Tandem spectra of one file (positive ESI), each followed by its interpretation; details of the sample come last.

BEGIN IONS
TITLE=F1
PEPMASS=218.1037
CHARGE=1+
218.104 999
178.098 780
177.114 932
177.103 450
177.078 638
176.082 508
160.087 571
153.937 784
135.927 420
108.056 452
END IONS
No annotation. Retention 453 s.

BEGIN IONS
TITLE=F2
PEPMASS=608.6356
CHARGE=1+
592.602 222 C39H78NO2+ loss of CH4
354.373 145 C23H48NO+
340.358 228 C22H46NO+
310.311 156 C20H40NO+
269.304 172
268.300 999 C18H38N+
264.269 267 C18H34N+
256.264 171 C16H34NO+
250.253 210 C17H32N+
236.238 202 C16H30N+
END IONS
Best ion formula, uncertain: C40H82NO2+. This scan alone may not settle the call. (p = 0.72). Retention 452 s.

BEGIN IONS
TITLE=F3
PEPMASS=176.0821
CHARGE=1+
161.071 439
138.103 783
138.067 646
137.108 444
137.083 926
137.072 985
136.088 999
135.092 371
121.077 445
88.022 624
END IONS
Ion formula C9H10N3O+; adduct and structure open. This scan alone may not settle the call. Retention 455 s.

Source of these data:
Instrument: Q-Exactive
Sample metadata: run type: blank
Study: assorted dataset
